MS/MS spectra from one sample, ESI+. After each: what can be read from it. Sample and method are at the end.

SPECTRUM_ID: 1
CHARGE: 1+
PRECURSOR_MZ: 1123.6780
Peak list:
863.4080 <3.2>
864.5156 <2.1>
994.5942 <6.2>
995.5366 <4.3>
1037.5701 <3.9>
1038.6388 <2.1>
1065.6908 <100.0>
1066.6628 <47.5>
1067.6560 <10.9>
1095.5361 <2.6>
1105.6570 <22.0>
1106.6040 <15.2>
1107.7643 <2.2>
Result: [M+Na]+ of C60H92N8O11; a weak lead is Aureobasidin A, CCC(C)C1NC(=O)C2CCCN2C(=O)C(Cc2ccccc2)N(C)C(=O)C(Cc2ccccc2)NC(=O)C(C(C)C)N(C)C(=O)C(C(C)CC)OC(=O)C(C(C)(C)O)N(C)C(=O)C(CC(C)C)NC(=O)C(C(C)C)N(C)C1=O or something close to it. A better scan would help confirm this. tR 50.2 min. CE 35.
Structure candidates for C60H92N8O11 [M+Na]+, most likely first: Aureobasidin A, CCC(C)C1NC(=O)C2CCCN2C(=O)C(Cc2ccccc2)N(C)C(=O)C(Cc2ccccc2)NC(=O)C(C(C)C)N(C)C(=O)C(C(C)CC)OC(=O)C(C(C)(C)O)N(C)C(=O)C(CC(C)C)NC(=O)C(C(C)C)N(C)C1=O, p=14%; none of these, p=86%
Annotated peaks: 1105.6570 C60H90N8NaO10+ (H2O lost)

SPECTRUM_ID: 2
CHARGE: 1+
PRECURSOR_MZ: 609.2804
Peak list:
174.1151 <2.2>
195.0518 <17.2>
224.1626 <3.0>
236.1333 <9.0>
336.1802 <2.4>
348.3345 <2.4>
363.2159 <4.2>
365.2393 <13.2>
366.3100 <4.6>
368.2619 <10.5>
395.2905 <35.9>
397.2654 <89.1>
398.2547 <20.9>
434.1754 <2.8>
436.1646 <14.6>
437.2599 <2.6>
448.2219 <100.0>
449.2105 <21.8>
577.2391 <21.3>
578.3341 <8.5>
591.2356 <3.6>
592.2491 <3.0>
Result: Tentatively Reserpine, COC(=O)C1C2CC3c4[nH]c5cc(OC)ccc5c4CCN3CC2CC(OC(=O)c2cc(OC)c(OC)c(OC)c2)C1OC (C33H40N2O9, [M+H]+). A better scan would help confirm this. tR 50.2 min. CE 35.
Structure candidates for C33H40N2O9 [M+H]+, most likely first: Reserpine, COC(=O)C1C2CC3c4[nH]c5cc(OC)ccc5c4CCN3CC2CC(OC(=O)c2cc(OC)c(OC)c(OC)c2)C1OC, p=70%; Methoserpidine, COC(=O)C1C2CC3c4[nH]c5ccc(OC)cc5c4CCN3CC2CC(OC(=O)c2cc(OC)c(OC)c(OC)c2)C1OC, p=11%; none of these, p=19%
Annotated peaks: 397.2654 C28H33N2+

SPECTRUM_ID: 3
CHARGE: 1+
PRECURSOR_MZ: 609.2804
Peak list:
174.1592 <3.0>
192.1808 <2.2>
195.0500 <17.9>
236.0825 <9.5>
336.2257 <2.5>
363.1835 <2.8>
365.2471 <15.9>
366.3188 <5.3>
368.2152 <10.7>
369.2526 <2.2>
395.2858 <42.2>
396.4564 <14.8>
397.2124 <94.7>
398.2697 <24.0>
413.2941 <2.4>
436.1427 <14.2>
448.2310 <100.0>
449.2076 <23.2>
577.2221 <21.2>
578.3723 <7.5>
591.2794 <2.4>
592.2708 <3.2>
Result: Tentatively Reserpine, COC(=O)C1C2CC3c4[nH]c5cc(OC)ccc5c4CCN3CC2CC(OC(=O)c2cc(OC)c(OC)c(OC)c2)C1OC (C33H40N2O9, [M+H]+). tR 50.2 min. CE 35.
Structure candidates for C33H40N2O9 [M+H]+, most likely first: Reserpine, COC(=O)C1C2CC3c4[nH]c5cc(OC)ccc5c4CCN3CC2CC(OC(=O)c2cc(OC)c(OC)c(OC)c2)C1OC, p=56%; none of these, p=44%
Annotated peaks: 195.0500 C6H11O7+; 398.2697 C25H36NO3+; 436.1427 C24H22NO7+

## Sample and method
Organism listed for the study: Cucurbita maxima
Acquired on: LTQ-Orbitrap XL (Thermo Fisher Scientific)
Run details: treatment: boiled; organism: Cucurbita maxima; isolate: KDRI2022_SE67_CM0001
Study: LC-MS analysis of boiled squash
